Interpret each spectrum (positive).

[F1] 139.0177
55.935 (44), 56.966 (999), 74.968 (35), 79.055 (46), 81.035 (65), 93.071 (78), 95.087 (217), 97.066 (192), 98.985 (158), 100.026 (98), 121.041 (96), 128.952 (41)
Likely calcium adduct ion: CaC4H7N2O+. This scan alone may not settle the call. Confidence 0.77. It comes off at 1.2 min.

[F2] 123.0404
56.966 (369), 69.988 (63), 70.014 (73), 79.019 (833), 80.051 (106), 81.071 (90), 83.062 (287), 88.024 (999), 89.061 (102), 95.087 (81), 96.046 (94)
Unknown. It comes off at 1.1 min.

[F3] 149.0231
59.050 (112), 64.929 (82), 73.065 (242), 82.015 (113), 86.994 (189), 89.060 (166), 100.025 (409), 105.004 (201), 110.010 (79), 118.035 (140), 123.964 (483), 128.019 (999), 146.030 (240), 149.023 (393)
Tentative composition C8H5O3+. May be an in-source fragment. Much of the strong signal is not assigned to this ion. It comes off at 1.1 min.

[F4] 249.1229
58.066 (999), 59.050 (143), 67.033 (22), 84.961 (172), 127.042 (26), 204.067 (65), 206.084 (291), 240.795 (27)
Formula candidates: C13H17N2O3+ (score 0.55, explains 59%). If right, neutral C13H16N2O3, [M+H]+. If C13H17N2O3+: fragments: 204.067 C11H10NO3+, 59.050 C3H7O+, 58.066 C3H8N+. It comes off at 1.2 min.

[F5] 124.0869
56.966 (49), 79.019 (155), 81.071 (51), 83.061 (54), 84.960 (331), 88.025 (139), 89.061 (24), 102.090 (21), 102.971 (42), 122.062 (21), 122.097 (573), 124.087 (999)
Fragments with one fitting formula: 83.061 C4H7N2+, 81.071 C6H9+. It comes off at 1.3 min.

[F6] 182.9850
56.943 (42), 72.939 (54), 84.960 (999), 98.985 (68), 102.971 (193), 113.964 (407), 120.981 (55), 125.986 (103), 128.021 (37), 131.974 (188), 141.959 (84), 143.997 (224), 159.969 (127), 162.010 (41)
Reads as inorganic or metal-containing ion. Confidence 0.80. It comes off at 1.0 min.

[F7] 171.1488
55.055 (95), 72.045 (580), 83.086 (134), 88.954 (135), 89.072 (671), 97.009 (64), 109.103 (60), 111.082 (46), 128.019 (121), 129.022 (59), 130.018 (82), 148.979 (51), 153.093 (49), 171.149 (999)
Likely formula C9H18N2O ([M+H]+, ion C9H19N2O+). Confidence 0.89. It comes off at 1.2 min.
Peaks:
  m/z 55.055 C4H7+
  m/z 72.045 C3H6NO+
  m/z 83.086 C6H11+
  m/z 89.072 C3H9N2O+
  m/z 109.103 C8H13+
  m/z 111.082 C7H11O+
  m/z 171.149 C9H19N2O+ precursor
Structure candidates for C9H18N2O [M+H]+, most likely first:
  3-Cyclohexyl-1,1-dimethylurea, CN(C)C(=O)NC1CCCCC1 0.48
  other 0.52

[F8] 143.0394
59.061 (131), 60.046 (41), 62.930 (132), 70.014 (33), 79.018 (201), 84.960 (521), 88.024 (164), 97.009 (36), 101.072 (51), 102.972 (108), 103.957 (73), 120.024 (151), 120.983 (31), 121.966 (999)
No confident match or formula. It comes off at 1.1 min.

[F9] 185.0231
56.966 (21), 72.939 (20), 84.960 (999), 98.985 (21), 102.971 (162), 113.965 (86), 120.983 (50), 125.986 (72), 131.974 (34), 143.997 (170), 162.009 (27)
Likely calcium adduct ion: CaC6H8N3Na+. Confidence 0.73. It comes off at 1.2 min.

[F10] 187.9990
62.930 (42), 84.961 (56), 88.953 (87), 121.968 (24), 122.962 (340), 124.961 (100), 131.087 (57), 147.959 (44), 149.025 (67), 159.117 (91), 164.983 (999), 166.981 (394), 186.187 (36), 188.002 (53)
Reads as inorganic or metal-containing ion. Confidence 0.80. It comes off at 1.1 min.

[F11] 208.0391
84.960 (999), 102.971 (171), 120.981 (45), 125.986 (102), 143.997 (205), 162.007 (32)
Likely calcium adduct ion: CaC7H10N3O2+. Confidence 0.80. It comes off at 1.2 min.

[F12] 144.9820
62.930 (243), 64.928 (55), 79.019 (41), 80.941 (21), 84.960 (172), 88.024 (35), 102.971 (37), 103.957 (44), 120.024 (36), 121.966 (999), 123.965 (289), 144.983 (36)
Reads as inorganic or metal-containing ion. Confidence 0.80. It comes off at 1.2 min.

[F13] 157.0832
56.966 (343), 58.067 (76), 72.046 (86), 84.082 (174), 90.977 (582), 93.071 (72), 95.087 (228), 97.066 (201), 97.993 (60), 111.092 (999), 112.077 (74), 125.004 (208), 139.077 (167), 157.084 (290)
Fragments with one fitting formula: 111.092 C6H11N2+. It comes off at 1.3 min.

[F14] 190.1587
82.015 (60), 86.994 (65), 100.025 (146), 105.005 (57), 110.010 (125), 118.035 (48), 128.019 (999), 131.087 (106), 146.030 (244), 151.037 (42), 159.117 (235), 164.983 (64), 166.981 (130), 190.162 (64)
The ion is C13H20N+. Much of the strong signal is not assigned to this ion. It comes off at 1.1 min.

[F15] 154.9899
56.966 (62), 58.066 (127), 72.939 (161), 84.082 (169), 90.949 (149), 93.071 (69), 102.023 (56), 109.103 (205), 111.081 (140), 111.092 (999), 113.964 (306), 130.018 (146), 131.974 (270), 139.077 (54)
Not annotated. It comes off at 1.2 min.

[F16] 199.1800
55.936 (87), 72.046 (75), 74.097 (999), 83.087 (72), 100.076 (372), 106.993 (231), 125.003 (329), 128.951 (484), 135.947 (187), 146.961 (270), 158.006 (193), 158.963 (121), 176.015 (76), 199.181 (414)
Likely formula C11H22N2O ([M+H]+, ion C11H23N2O+). Much of the strong signal is not assigned to this ion. It comes off at 1.3 min.

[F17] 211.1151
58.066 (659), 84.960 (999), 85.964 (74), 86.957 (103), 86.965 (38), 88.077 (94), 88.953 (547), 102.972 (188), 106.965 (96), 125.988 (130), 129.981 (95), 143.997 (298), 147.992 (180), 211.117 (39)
No confident match or formula. It comes off at 1.2 min.

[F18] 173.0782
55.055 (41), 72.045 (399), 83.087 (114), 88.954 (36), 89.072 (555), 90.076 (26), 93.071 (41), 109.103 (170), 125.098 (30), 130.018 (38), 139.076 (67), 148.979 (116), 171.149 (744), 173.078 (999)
Tentative composition C6H14NaO4+. The call may need more than this one scan. Much of the strong signal is not assigned to this ion. It comes off at 1.2 min.

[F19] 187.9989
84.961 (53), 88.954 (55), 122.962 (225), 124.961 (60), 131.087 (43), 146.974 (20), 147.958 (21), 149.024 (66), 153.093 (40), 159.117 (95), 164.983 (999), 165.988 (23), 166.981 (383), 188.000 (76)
Reads as inorganic or metal-containing ion. Confidence 0.80. It comes off at 1.2 min.

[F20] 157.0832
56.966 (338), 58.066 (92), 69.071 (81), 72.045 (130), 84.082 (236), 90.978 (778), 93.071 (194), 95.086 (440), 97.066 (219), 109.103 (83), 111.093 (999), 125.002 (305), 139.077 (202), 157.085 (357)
No annotation. It comes off at 1.1 min.

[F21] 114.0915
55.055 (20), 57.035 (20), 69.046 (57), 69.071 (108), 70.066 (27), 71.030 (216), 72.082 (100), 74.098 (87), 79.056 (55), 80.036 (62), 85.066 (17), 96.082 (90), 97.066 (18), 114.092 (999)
Likely formula C6H11NO ([M+H]+, ion C6H12NO+). Confidence 0.97. It comes off at 1.3 min.
Peaks:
  m/z 55.055 C4H7+
  m/z 57.035 C3H5O+
  m/z 69.071 C5H9+
  m/z 70.066 C4H8N+
  m/z 72.082 C4H10N+
  m/z 79.056 C6H7+
  m/z 85.066 C5H9O+
  m/z 96.082 C6H10N+
  m/z 97.066 C6H9O+
  m/z 114.092 C6H12NO+ precursor
Structure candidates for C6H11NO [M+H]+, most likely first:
  Caprolactam, OC1=NCCCCC1 0.39
  azepan-4-one, O=C1CCCNCC1 0.03
  2-Acetylpyrrolidine, CC(=O)C1CCCN1 0.03
  other 0.55

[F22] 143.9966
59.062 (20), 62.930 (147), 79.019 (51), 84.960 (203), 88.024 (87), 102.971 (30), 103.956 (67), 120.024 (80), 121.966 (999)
Reads as inorganic or metal-containing ion. This scan alone may not settle the call. Confidence 0.71. It comes off at 1.1 min.

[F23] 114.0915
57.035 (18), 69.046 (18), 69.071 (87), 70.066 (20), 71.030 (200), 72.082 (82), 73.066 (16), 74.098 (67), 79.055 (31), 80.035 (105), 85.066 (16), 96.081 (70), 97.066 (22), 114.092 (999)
Likely formula C6H11NO ([M+H]+, ion C6H12NO+). Confidence 0.97. It comes off at 1.2 min.
Peaks:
  m/z 57.035 C3H5O+
  m/z 69.071 C5H9+
  m/z 70.066 C4H8N+
  m/z 72.082 C4H10N+
  m/z 73.066 C4H9O+
  m/z 79.055 C6H7+
  m/z 85.066 C5H9O+
  m/z 96.081 C6H10N+
  m/z 97.066 C6H9O+
  m/z 114.092 C6H12NO+ precursor
Structure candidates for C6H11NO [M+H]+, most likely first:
  Caprolactam, OC1=NCCCCC1 0.39
  azepan-4-one, O=C1CCCNCC1 0.03
  2-Acetylpyrrolidine, CC(=O)C1CCCN1 0.03
  other 0.55

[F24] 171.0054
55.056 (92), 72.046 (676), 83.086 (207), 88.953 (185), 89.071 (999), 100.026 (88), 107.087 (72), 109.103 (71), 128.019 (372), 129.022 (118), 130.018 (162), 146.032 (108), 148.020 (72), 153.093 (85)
No confident match or formula. It comes off at 1.1 min.

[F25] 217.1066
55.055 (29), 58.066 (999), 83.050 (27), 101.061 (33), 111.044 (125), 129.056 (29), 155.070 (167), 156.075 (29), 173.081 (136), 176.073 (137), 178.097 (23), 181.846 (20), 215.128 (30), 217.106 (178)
The ion is C10H17O5+. This scan alone may not settle the call. Much of the strong signal is not assigned to this ion. It comes off at 1.1 min.

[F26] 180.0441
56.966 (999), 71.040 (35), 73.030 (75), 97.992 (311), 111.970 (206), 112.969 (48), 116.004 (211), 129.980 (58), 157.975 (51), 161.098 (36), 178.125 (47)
Likely calcium adduct ion: CaC6H10N3O+. Confidence 0.90. It comes off at 1.3 min.

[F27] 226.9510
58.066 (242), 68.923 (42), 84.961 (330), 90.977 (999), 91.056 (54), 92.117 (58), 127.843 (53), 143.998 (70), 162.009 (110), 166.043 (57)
Reads as inorganic or metal-containing ion. Confidence 0.80. It comes off at 1.1 min.

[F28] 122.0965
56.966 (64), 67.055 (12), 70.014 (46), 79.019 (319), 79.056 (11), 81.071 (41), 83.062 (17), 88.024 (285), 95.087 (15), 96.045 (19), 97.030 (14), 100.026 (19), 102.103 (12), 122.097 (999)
The ion is C8H12N+. This scan alone may not settle the call. It comes off at 1.1 min.

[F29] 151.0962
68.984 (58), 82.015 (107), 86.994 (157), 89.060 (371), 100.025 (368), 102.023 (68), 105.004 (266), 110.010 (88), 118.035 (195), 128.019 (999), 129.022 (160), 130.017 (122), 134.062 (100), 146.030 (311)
The ion is C6H15O4+. Much of the strong signal is not assigned to this ion. It comes off at 1.3 min.

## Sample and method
Study organism: Law enforcement seizures, Powder
Run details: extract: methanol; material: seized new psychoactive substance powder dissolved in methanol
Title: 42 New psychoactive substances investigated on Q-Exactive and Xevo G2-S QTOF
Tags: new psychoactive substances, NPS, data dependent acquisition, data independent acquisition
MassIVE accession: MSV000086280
